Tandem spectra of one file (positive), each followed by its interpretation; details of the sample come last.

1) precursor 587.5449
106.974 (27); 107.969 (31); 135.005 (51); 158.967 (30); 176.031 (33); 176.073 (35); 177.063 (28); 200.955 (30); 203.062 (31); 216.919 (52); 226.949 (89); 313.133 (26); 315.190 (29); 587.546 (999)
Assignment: Likely inorganic or metal-containing ion. This scan alone may not settle the call. RT = 10.6 min

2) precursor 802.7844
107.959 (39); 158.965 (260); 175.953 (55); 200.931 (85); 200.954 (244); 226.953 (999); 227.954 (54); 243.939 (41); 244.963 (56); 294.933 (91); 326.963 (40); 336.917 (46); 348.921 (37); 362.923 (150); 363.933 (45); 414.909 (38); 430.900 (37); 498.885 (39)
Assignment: Reads as salt cluster ion (C9H13O20Cl2Na11K+). RT = 10.6 min

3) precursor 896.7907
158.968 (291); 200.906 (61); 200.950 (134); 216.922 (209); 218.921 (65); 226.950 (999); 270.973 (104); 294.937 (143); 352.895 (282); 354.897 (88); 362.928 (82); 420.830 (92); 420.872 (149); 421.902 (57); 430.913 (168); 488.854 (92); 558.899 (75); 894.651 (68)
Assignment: Reads as salt cluster ion (C12H12O24ClNa14+). This scan alone may not settle the call. RT = 10.5 min

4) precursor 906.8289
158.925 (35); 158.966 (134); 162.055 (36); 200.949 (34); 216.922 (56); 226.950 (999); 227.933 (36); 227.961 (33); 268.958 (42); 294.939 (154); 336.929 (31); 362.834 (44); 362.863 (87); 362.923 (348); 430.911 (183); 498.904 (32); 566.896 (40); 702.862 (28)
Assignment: Reads as salt cluster ion (C13H13O26Na14+). RT = 10.2 min

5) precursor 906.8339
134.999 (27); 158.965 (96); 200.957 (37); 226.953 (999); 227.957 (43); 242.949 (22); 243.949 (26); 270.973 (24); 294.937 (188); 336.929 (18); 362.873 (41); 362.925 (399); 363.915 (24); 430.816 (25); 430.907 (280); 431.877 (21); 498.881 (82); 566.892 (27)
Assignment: Reads as salt cluster ion (C13H13O26Na14+). This scan alone may not settle the call. RT = 10.8 min

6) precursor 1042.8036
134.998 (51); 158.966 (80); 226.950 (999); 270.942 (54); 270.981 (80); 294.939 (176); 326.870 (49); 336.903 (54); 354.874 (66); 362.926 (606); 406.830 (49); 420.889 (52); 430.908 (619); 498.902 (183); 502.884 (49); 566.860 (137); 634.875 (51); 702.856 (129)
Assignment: Reads as salt cluster ion (C15H13O28F3Na15+). RT = 10.2 min

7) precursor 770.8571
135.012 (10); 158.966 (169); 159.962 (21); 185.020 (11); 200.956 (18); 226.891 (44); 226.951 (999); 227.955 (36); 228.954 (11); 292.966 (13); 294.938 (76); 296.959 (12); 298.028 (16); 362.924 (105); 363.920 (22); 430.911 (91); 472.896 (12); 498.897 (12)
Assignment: Reads as salt cluster ion (C11H7O18F6Na10+). RT = 11.2 min

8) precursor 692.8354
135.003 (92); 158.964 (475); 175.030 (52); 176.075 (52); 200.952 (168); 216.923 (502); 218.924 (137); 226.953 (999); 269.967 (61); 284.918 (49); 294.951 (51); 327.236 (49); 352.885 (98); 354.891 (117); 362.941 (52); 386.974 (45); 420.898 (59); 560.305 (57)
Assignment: Likely inorganic or metal-containing ion. RT = 9.8 min

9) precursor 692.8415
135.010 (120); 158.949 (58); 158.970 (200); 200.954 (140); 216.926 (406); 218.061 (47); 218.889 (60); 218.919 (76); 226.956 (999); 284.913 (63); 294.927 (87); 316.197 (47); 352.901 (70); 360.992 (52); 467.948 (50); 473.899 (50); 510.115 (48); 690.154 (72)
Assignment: Likely inorganic or metal-containing ion. RT = 10.5 min

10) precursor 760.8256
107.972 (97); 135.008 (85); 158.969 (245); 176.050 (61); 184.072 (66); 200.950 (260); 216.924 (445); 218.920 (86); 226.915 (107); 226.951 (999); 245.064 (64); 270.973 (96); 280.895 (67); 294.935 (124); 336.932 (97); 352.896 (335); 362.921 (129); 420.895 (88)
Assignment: Reads as salt cluster ion (C10H10O20ClNa12+). RT = 10.0 min

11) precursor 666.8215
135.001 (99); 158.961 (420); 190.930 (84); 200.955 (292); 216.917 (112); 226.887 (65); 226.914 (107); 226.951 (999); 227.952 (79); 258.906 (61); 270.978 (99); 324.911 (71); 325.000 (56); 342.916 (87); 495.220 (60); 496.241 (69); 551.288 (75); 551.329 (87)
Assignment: Likely inorganic or metal-containing ion. RT = 9.9 min

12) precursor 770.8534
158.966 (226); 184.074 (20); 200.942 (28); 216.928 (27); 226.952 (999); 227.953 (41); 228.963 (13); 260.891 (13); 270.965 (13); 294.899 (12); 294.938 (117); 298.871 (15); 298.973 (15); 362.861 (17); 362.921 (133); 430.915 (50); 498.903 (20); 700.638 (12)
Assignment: Reads as salt cluster ion (C11H7O18F6Na10+). This scan alone may not settle the call. RT = 10.6 min

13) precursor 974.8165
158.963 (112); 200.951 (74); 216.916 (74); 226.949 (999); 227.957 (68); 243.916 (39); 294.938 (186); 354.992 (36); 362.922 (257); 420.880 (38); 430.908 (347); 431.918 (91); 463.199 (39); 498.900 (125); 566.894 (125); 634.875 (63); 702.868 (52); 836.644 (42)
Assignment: Reads as salt cluster ion (C14H14O28Na15+). RT = 10.6 min

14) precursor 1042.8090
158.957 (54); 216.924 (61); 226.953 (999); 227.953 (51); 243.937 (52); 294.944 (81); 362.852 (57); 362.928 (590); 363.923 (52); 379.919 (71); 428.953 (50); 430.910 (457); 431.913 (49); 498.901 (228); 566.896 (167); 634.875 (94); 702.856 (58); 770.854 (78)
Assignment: Reads as salt cluster ion (C15H11O26F6Na14+). RT = 10.7 min

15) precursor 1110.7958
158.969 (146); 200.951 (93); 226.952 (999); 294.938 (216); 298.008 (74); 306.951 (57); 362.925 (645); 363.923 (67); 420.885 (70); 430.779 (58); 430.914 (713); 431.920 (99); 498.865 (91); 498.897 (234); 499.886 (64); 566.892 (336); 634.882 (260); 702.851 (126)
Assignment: Reads as salt cluster ion (C16H12O28F6Na15+). RT = 10.8 min

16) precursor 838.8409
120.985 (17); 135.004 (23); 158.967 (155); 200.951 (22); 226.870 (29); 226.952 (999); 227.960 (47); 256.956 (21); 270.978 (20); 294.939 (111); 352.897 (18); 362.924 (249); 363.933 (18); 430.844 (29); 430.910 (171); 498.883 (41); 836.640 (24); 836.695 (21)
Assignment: Reads as salt cluster ion (C12H8O20F6Na11+). RT = 10.7 min

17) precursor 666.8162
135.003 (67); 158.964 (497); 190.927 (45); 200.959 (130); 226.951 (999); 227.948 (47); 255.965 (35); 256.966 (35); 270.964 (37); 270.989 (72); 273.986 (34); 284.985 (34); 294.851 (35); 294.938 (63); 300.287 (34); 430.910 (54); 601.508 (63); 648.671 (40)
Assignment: Likely inorganic or metal-containing ion. RT = 10.5 min

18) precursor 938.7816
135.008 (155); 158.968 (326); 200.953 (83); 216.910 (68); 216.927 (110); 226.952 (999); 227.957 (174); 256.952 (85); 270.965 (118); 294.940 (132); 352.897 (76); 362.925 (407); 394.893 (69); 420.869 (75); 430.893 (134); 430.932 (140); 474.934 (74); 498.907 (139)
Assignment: Best ion formula, uncertain: C57H105NNaO7+. Another ion of the same compound would help confirm this. Some main peaks are unassigned, so the spectrum may be mixed. RT = 10.0 min

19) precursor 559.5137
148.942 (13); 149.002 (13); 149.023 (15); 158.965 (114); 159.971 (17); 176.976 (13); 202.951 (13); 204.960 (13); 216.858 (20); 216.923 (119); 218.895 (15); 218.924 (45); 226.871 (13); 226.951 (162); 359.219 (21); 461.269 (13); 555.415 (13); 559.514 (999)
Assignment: Likely inorganic or metal-containing ion. RT = 9.8 min

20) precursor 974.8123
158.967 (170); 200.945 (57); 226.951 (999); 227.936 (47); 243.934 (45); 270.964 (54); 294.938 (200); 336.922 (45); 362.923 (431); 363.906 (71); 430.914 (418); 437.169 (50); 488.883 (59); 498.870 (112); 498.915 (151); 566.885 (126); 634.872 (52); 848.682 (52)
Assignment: Best ion formula, uncertain: C63H108NO6+. This scan alone may not settle the call. Some main peaks are unassigned, so the spectrum may be mixed. RT = 10.0 min

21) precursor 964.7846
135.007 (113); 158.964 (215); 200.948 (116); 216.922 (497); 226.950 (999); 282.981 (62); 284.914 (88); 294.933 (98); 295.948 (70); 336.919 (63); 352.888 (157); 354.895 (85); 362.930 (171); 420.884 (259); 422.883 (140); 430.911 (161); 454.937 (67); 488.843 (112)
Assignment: Reads as salt cluster ion (C13H13O26ClNa15+). This scan alone may not settle the call. RT = 10.0 min

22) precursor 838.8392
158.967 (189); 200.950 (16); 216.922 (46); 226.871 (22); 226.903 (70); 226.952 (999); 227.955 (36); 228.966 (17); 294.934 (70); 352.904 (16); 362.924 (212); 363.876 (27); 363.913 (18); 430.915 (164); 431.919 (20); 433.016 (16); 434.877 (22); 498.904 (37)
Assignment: Reads as salt cluster ion (C12H8O20F6Na11+). RT = 10.1 min

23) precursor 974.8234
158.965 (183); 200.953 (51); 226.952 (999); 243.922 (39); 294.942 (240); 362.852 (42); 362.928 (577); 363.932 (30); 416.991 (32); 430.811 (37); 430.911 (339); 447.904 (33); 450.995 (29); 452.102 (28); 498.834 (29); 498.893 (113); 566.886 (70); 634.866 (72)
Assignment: Best ion formula, uncertain: C63H108NO6+. This scan alone may not settle the call. Some main peaks are unassigned, so the spectrum may be mixed. RT = 11.1 min

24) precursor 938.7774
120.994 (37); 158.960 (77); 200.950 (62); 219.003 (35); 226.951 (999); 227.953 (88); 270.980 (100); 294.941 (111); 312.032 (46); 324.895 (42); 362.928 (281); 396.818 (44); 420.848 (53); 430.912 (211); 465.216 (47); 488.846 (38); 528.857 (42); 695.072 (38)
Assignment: Best ion formula, uncertain: C57H105NNaO7+. Another ion of the same compound would help confirm this. Some main peaks are unassigned, so the spectrum may be mixed. RT = 10.9 min

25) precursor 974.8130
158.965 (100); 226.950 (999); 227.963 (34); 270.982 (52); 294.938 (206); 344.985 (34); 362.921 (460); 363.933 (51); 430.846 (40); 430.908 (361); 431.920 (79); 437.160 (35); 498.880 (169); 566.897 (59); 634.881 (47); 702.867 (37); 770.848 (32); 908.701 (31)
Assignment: Best ion formula, uncertain: C63H108NO6+. This scan alone may not settle the call. Some main peaks are unassigned, so the spectrum may be mixed. RT = 11.1 min

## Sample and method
Source given for the study: animalia
Instrument: maXis
Preparation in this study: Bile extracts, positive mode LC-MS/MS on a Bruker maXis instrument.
Material: bile
Method: positive mode LC-MS/MS, maXis
Title: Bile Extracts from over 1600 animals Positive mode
Keywords: Bile Acids, Animals, Bile Salts
